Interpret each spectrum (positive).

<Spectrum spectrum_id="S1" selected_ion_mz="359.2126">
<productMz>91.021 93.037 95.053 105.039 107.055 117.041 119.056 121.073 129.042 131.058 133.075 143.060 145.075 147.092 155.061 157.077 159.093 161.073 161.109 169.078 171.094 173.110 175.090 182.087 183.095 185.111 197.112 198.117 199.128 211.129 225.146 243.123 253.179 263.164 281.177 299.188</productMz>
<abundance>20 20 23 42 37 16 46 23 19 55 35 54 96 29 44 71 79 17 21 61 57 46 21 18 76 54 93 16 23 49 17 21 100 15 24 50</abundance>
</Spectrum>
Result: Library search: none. No confident formula. Low-mass fragments fit 147.092 C9H11N2+, 143.060 C9H7N2+. tR 334 s.

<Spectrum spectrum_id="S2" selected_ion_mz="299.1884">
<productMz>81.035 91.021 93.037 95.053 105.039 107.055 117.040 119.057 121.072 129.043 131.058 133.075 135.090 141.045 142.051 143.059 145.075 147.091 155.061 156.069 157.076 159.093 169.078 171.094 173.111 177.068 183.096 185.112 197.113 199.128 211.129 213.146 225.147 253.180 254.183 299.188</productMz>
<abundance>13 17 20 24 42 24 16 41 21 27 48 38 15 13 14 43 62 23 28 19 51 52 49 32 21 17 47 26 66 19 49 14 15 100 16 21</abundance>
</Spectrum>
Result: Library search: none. No confident formula. Low-mass fragments fit 157.076 C10H9N2+, 141.045 C9H5N2+. tR 341 s.

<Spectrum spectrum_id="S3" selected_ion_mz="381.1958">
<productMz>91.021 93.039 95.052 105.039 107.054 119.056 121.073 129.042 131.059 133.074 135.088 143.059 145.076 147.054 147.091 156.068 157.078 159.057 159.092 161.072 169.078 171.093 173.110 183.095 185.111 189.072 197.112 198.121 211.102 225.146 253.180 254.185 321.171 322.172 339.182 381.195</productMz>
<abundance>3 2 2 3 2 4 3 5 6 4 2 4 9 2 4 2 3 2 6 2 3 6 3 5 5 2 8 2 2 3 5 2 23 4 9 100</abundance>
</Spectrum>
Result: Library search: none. No confident formula. Low-mass fragments fit 145.076 C9H9N2+. tR 334 s.

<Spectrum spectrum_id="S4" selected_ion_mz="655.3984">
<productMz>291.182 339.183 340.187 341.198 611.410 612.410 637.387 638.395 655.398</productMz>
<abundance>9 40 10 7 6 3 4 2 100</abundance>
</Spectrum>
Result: Likely formula C40H56O6 ([M+Na]+, ion C40H56NaO6+). tR 340 s.

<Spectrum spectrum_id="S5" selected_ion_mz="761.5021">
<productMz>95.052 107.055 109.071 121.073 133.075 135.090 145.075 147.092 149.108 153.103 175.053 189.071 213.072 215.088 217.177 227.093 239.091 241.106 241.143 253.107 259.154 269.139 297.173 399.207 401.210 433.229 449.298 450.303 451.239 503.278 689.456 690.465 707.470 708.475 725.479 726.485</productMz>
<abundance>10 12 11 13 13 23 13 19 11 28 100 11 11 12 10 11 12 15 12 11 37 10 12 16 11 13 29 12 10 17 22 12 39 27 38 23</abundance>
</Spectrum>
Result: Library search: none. No confident formula. Precursor loses 2 H2O to 725.479, 3 H2O to 707.470. Low-mass fragments fit 149.108 C9H13N2+, 147.092 C9H11N2+. tR 330 s.

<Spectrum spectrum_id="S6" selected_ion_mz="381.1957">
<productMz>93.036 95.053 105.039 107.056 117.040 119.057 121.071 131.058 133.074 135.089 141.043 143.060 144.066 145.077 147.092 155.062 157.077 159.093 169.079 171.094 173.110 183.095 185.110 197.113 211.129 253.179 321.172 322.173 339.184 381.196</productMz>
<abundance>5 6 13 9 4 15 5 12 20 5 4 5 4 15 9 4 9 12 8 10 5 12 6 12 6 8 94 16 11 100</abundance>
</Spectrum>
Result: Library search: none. No confident formula. Precursor loses C2H2O to 339.184. Low-mass fragments fit 157.077 C10H9N2+, 145.077 C9H9N2+. tR 344 s.

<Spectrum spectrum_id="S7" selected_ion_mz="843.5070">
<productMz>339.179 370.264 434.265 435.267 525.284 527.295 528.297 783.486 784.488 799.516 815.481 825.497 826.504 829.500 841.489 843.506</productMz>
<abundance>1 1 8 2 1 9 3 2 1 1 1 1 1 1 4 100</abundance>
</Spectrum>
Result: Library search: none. No confident formula. Precursor loses H2O to 825.497, C2H4O2 to 783.486. tR 337 s.

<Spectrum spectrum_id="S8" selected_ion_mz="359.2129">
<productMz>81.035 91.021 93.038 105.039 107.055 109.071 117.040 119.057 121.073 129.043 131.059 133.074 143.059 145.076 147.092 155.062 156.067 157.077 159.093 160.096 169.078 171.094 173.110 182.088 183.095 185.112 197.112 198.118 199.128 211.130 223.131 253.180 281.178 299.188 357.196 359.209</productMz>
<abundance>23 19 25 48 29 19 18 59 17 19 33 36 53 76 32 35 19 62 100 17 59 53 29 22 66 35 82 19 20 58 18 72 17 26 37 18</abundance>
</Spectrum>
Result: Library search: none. No confident formula. Low-mass fragments fit 147.092 C9H11N2+, 145.076 C9H9N2+. tR 336 s.

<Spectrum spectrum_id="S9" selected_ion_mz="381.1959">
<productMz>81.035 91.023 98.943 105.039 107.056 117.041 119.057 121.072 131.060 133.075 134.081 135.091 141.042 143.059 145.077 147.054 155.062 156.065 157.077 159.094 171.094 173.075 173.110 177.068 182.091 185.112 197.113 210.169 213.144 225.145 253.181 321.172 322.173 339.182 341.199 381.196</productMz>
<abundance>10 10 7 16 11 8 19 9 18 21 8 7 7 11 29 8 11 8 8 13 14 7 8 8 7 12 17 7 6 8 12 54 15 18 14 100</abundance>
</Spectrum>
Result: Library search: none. No confident formula. Low-mass fragments fit 156.065 C7H10NO3+, 135.091 C8H11N2+. tR 342 s.

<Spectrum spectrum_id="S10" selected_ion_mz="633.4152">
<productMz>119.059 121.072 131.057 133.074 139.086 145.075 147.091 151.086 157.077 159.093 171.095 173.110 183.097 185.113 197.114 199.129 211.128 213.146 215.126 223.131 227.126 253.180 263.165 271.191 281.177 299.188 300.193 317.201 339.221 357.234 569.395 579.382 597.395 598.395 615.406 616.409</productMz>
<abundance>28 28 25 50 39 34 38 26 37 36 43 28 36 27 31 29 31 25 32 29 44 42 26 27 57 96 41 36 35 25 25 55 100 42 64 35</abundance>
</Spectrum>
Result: Ion formula C40H57O6+; adduct and structure open. This ion alone may not settle the call. Some main peaks are unassigned, so the spectrum may be mixed. tR 340 s.

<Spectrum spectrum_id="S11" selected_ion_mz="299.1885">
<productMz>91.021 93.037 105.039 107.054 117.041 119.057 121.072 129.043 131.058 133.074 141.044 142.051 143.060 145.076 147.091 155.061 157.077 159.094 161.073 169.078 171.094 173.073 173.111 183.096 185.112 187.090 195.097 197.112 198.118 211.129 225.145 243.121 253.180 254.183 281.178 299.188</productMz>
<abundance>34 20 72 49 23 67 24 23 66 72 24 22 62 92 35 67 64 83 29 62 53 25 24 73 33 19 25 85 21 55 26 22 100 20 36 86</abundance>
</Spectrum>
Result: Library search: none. No confident formula. Precursor loses H2O to 281.178. Low-mass fragments fit 145.076 C9H9N2+. tR 344 s.

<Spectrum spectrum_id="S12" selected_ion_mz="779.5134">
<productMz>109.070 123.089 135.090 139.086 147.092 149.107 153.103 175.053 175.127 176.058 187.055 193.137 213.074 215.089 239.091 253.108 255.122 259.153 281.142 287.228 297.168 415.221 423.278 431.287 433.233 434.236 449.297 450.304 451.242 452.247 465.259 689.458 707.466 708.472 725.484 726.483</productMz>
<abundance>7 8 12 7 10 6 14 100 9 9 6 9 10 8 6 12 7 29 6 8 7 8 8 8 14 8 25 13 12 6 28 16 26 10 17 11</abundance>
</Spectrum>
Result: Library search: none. No confident formula. Low-mass fragments fit 153.103 C8H13N2O+, 149.107 C9H13N2+, 147.092 C9H11N2+. tR 332 s.

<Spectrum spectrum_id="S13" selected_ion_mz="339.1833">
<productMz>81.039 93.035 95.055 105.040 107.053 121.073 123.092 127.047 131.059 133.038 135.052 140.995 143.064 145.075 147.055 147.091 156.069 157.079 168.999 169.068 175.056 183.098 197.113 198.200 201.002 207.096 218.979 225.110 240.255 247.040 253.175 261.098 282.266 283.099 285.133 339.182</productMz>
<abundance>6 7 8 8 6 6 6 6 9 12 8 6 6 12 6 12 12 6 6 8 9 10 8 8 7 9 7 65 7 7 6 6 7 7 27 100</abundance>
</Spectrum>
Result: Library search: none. No confident formula. Low-mass fragments fit 145.075 C9H9N2+. tR 342 s.

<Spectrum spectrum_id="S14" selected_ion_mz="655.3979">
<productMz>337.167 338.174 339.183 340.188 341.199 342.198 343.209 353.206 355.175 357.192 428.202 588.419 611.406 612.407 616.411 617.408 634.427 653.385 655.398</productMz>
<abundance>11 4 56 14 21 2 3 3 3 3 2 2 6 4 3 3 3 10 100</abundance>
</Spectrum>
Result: Ion formula C40H56NaO6+; adduct and structure open. This scan alone may not settle the call. tR 331 s.

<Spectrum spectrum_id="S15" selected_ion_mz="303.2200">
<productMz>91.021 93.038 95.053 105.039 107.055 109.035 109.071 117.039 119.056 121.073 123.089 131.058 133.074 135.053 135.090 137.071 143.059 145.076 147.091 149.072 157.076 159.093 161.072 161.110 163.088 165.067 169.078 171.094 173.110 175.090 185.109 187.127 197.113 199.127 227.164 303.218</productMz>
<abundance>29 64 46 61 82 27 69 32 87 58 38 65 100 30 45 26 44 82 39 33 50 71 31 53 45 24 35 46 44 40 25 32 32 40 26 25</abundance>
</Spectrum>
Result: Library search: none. No confident formula. Low-mass fragments fit 157.076 C10H9N2+, 137.071 C7H9N2O+. tR 337 s.

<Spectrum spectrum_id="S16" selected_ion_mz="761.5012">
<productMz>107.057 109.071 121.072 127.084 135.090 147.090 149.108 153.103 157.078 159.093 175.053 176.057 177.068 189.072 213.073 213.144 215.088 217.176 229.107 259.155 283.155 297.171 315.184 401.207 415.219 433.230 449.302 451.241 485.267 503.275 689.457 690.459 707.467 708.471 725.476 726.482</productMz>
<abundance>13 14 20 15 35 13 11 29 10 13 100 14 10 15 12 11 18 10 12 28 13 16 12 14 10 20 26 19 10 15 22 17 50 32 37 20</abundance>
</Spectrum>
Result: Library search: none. No confident formula. Precursor loses 3 H2O to 707.467. Low-mass fragments fit 153.103 C8H13N2O+. tR 332 s.

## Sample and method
Sample origin: Sarcophyton glaucum
MS platform: maXis
Study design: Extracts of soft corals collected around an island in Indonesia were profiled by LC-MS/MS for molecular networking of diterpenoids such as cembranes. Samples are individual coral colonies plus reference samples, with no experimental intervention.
Preparation in this study: Dried coral extracted with dichloromethane-methanol (1:1); reverse-phase C18 LC, ESI positive mode on a Bruker maXis QTOF.
Material: soft coral, dried
Method: C18 reverse phase, ESI positive, maXis
Extract: dichloromethane-methanol (1:1)
Setting: marine, 5-30 m depth
Study: Indonesian Marine Soft Coral in Sabang Island 2020
Accession: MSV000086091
